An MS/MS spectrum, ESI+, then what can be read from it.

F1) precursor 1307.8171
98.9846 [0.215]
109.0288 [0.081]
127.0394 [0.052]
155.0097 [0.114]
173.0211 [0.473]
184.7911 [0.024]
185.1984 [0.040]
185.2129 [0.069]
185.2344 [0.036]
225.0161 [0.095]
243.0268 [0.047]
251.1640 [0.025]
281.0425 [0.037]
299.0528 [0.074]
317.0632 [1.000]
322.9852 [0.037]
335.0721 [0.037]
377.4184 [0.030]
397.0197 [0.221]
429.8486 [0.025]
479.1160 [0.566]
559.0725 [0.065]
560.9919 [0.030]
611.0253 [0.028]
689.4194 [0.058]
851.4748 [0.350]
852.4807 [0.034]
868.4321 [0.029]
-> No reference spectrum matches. Formula: undetermined. By mass alone: 127.0394 C6H7O3+, 109.0288 C6H5O2+. It comes off at 1237 s.

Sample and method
Source: Halapricum desulfurican
Mass spectrometer: Q Exactive
Material: archaeal cells, intact polar lipids
Strain: HSR12-1
Dataset: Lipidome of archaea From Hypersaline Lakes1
